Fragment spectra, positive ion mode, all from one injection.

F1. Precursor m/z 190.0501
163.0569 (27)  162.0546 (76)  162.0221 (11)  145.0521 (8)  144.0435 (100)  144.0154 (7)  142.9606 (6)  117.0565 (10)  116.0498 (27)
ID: [M+H]+ of C10H7NO3, probably Kynurenic acid, O=C(O)c1cc(=O)c2ccccc2[nH]1. Confidence 0.77. It comes off at 71 s.
Peak formulas, by exact mass: 116.0498 C8H6N+ loss of C2H2O3; 144.0435 C9H6NO+ loss of CH2O2; 162.0546 C9H8NO2+ loss of CO
Possible structures for C10H7NO3 [M+H]+ (probability): Kynurenic acid, O=C(O)c1cc(=O)c2ccccc2[nH]1, p=77%; 8-hydroxy-2-quinolinecarboxylic acid, O=C(O)c1ccc2cccc(O)c2n1, p=5%; something else, p=18%

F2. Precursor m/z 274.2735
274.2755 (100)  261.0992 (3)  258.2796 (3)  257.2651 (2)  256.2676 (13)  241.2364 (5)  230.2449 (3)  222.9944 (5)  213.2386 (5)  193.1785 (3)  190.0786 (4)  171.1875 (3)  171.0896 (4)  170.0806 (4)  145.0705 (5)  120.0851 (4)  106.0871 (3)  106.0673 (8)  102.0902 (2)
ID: Ion formula probably C16H36NO2+. It comes off at 295 s.

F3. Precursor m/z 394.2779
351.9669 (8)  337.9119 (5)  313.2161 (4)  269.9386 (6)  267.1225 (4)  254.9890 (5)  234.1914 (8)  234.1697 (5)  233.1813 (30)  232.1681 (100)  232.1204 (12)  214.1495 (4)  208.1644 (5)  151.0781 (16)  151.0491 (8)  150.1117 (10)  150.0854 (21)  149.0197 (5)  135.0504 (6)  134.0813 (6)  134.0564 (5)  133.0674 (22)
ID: By mass alone: 150.1117 C6H16NO3+, 134.0813 C5H12NO3+. It comes off at 290 s.

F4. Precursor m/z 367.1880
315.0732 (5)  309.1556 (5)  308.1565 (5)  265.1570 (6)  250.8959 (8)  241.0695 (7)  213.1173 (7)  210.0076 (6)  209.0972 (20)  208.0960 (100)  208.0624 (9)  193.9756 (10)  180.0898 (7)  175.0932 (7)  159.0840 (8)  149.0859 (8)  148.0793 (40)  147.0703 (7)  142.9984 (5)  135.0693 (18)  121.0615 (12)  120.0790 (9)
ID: Likely formula C18H26N2O6 ([M+H]+, ion C18H27N2O6+). A better scan would help confirm this. Confidence 0.78. It comes off at 178 s.
Peak formulas, by exact mass: 121.0615 C3H9N2O3+; 142.9984 C5H3O5+; 208.0960 C11H14NO3+; 241.0695 C11H13O6+

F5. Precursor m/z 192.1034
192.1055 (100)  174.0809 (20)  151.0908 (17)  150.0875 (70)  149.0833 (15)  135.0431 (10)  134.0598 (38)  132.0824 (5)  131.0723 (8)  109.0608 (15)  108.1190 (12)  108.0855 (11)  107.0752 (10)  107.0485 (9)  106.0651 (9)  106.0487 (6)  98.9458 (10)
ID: By mass alone: 106.0651 C7H8N+. It comes off at 145 s.

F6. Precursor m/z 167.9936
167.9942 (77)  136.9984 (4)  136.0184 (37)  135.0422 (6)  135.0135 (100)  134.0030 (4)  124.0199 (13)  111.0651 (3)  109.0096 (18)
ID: [M+H]+ of C7H5NS2, probably 2-Mercaptobenzothiazole, Sc1nc2ccccc2s1. A better scan would help confirm this. Confidence 0.86. It comes off at 229 s.
Peak formulas, by exact mass: 109.0096 C6H5S+ loss of CHNS; 167.9942 C7H6NS2+ precursor
Possible structures for C7H5NS2 [M+H]+ (probability): 2-Mercaptobenzothiazole, Sc1nc2ccccc2s1, p=86%; something else, p=14%

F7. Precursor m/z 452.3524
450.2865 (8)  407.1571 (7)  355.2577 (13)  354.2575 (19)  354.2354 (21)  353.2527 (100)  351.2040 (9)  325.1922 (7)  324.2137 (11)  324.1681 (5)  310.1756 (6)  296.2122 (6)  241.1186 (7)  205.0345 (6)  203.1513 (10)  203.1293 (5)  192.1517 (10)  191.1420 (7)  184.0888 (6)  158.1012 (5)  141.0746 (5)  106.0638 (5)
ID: Ion formula probably C30H46NO2+. A better scan would help confirm this. Much of the strong signal is not assigned to this ion. It comes off at 350 s.

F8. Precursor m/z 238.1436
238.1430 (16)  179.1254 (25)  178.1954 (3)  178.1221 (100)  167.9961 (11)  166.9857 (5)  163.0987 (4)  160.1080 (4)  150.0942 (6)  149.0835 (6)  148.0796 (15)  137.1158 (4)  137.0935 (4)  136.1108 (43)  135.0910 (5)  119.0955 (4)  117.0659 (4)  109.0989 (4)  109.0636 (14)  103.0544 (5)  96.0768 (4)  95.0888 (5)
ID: Likely formula C13H19NO3 ([M+H]+, ion C13H20NO3+). A better scan would help confirm this. Confidence 0.83. It comes off at 283 s.
Peak formulas, by exact mass: 103.0544 C8H7+; 109.0636 C7H9O+; 136.1108 C9H14N+; 178.1221 C11H16NO+ loss of C2H4O2; 238.1430 C13H20NO3+ precursor

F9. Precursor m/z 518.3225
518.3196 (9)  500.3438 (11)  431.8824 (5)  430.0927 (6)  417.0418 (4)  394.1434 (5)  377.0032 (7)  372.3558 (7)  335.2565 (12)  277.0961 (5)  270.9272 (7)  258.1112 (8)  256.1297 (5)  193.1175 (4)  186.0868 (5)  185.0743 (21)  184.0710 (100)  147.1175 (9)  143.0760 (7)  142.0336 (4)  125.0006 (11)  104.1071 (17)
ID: Ion formula C26H49NO7P+; adduct and structure open. A better scan would help confirm this. It comes off at 335 s.

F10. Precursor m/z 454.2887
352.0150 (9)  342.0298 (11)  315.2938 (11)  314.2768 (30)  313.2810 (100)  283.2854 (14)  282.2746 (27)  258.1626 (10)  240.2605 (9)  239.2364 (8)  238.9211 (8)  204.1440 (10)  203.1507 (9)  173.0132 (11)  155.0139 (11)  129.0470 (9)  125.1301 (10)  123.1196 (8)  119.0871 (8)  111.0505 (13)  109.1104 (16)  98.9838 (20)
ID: Ion formula C21H45NO7P+; adduct and structure open. A better scan would help confirm this. It comes off at 359 s.

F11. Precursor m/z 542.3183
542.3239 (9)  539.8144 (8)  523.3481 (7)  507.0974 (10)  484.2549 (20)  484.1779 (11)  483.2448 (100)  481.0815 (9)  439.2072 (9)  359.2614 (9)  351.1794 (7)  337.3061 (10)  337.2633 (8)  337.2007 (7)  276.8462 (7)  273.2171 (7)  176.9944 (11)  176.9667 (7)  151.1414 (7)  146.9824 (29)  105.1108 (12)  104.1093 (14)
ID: Ion formula probably C28H49NO7P+. A better scan would help confirm this. Much of the strong signal is not assigned to this ion. It comes off at 352 s.

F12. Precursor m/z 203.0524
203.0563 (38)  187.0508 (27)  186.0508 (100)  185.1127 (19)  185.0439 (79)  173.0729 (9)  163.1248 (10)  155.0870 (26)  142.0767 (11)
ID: Ion formula C12H11OS+; adduct and structure open. A better scan would help confirm this. It comes off at 248 s.

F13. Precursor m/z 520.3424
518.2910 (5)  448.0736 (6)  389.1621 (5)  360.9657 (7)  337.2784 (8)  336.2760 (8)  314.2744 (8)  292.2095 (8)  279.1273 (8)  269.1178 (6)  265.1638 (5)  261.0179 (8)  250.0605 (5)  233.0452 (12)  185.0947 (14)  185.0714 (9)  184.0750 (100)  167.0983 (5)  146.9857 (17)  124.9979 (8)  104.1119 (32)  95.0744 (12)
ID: Likely formula C26H50NO7P ([M+H]+, ion C26H51NO7P+). Likely class: Glycerophospholipids. Confidence 0.81. It comes off at 355 s.
Peak formulas, by exact mass: 184.0750 C12H10NO+; 269.1178 C17H17O3+

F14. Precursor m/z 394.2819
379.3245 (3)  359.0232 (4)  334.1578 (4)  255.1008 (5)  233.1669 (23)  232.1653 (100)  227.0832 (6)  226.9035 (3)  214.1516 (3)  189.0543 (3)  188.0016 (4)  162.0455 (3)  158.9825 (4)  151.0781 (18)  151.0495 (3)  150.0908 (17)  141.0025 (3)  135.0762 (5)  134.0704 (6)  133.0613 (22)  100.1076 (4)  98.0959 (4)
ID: Ion formula probably C25H36N3O+. A better scan would help confirm this. Much of the strong signal is not assigned to this ion. It comes off at 290 s.

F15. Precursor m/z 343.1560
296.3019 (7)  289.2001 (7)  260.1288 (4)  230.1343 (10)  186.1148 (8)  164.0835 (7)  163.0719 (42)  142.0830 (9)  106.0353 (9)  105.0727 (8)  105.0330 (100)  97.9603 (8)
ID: Tentatively Di(propylene glycol) dibenzoate, CC(COCC(C)OC(=O)c1ccccc1)OC(=O)c1ccccc1 or a related isomer (C20H22O5, [M+H]+). A better scan would help confirm this. Confidence 0.53. It comes off at 376 s.
Peak formulas, by exact mass: 105.0330 C7H5O+
Possible structures for C20H22O5 [M+H]+ (probability): Di(propylene glycol) dibenzoate, CC(COCC(C)OC(=O)c1ccccc1)OC(=O)c1ccccc1, p=39%; 2-(2-benzoyloxypropoxy)propyl benzoate, CC(COC(=O)c1ccccc1)OCC(C)OC(=O)c1ccccc1, p=10%; 3-(2-benzoyloxypropoxy)propyl benzoate, CC(COCCCOC(=O)c1ccccc1)OC(=O)c1ccccc1, p=10%; 3-(3-benzoyloxypropoxy)propyl benzoate, O=C(OCCCOCCCOC(=O)c1ccccc1)c1ccccc1, p=10%; something else, p=31%

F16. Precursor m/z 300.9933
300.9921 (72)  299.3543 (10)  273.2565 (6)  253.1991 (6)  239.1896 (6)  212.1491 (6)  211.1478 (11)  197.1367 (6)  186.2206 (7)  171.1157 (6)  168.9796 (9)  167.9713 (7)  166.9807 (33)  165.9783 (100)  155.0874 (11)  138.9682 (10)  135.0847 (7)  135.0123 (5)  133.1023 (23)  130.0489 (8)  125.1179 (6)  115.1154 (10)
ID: Ion formula probably C14H9N2S3+. Confidence 0.58. It comes off at 385 s.
Peak formulas, by exact mass: 165.9783 C7H4NS2+; 300.9921 C14H9N2S3+ precursor

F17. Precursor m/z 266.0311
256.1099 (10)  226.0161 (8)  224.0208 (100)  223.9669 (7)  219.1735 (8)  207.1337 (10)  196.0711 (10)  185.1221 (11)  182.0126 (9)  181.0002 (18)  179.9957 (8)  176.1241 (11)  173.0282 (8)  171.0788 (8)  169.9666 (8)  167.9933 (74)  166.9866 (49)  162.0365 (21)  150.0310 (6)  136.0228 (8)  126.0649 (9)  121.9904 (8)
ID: [M+H]+ of C12H11NO2S2, probably 3-(1,3-Benzothiazol-2-ylthio)pentane-2,4-dione, CC(=O)C(Sc1nc2ccccc2s1)C(C)=O. Confidence 0.70. It comes off at 341 s.
Peak formulas, by exact mass: 136.0228 C7H6NS+ (*c1nc2ccccc2s1); 162.0365 C9H8NS+; 167.9933 C7H6NS2+ (*Sc1nc2ccccc2s1); 224.0208 C10H10NOS2+ loss of C2H2O
Possible structures for C12H11NO2S2 [M+H]+ (probability): 3-(1,3-Benzothiazol-2-ylthio)pentane-2,4-dione, CC(=O)C(Sc1nc2ccccc2s1)C(C)=O, p=70%; something else, p=30%

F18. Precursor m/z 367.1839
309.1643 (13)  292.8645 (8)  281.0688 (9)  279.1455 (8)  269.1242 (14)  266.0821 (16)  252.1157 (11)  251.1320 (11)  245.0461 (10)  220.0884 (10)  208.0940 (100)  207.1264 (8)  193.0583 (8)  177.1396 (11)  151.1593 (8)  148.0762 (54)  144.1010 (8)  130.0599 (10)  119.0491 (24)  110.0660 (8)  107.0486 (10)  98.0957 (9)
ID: Likely formula C18H26N2O6 ([M+H]+, ion C18H27N2O6+). A better scan would help confirm this. Confidence 0.78. It comes off at 181 s.
Peak formulas, by exact mass: 98.0957 C6H12N+; 107.0486 C7H7O+; 119.0491 C8H7O+; 144.1010 C7H14NO2+; 148.0762 C9H10NO+; 177.1396 C11H17N2+

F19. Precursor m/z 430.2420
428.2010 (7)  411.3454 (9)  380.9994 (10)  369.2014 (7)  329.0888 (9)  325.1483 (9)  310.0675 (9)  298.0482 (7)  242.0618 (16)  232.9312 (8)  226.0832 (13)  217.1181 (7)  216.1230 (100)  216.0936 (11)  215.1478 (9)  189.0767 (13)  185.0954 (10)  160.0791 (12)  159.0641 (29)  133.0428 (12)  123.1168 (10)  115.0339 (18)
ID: [M+H]+ of C21H35NO8, probably COC(=O)CCC(=O)OCCN1C(C)(C)CC(OC(=O)CCC(=O)OC)CC1(C)C. A better scan would help confirm this. Confidence 0.73. It comes off at 199 s.
Peak formulas, by exact mass: 123.1168 C9H15+; 159.0641 C7H11O4+ (*CCOC(=O)CCC(=O)OC); 185.0954 C13H13O+; 189.0767 C8H13O5+; 216.1230 C10H18NO4+
Possible structures for C21H35NO8 [M+H]+ (probability): COC(=O)CCC(=O)OCCN1C(C)(C)CC(OC(=O)CCC(=O)OC)CC1(C)C, p=73%; something else, p=27%

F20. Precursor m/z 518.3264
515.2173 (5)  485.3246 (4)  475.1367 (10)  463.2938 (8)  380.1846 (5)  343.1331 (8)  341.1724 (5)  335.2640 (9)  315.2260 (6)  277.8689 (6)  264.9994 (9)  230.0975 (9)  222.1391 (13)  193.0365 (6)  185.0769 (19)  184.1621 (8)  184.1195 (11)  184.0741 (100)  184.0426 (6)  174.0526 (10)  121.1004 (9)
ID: A weak lead: LPC 18:3, C26H48NO7P, [M+H]+. Confidence 0.53. It comes off at 330 s.
Peak formulas, by exact mass: 121.1004 C9H13+; 174.0526 C3H13NO5P+; 230.0975 C17H12N+; 341.1724 C14H30O7P+; 380.1846 C16H31NO7P+

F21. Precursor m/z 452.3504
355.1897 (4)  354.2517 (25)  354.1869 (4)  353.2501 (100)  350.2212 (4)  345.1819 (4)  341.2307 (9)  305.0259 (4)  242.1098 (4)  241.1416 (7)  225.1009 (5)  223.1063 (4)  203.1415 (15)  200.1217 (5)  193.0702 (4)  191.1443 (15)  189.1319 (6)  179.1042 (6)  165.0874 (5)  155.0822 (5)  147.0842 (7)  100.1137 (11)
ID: Ion formula probably C30H46NO2+. A better scan would help confirm this. Confidence 0.79. It comes off at 349 s.
Peak formulas, by exact mass: 191.1443 C13H19O+; 203.1415 C14H19O+; 353.2501 C24H33O2+ loss of C6H13N

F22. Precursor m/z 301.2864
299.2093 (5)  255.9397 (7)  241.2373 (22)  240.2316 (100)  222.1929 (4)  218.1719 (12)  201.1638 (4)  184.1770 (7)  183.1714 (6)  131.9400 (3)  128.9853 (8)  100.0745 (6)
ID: Tentatively lauramidopropyl dimethylamine oxide, CCCCCCCCCCCC(=O)NCCC[N+](C)(C)[O-] or a related isomer (C17H36N2O2, [M+H]+). A better scan would help confirm this. Confidence 0.69. It comes off at 299 s.
Peak formulas, by exact mass: 100.0745 C5H10NO+; 240.2316 C15H30NO+ loss of C2H7NO
Possible structures for C17H36N2O2 [M+H]+ (probability): lauramidopropyl dimethylamine oxide, CCCCCCCCCCCC(=O)NCCC[N+](C)(C)[O-], p=69%; something else, p=31%

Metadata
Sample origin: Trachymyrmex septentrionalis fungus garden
Mass spectrometer: maXis
Sample metadata: latitude and longitude as deposited: 33.08 N, 81.77 W; method: reverse phase C18, ESI positive, maXis Q-TOF; extract: dichloromethane-methanol 2:1; material: fungus garden
Data set: IIN - Fungus-growing T. septentrionalis Gardens Extracts LC-MS/MS
MassIVE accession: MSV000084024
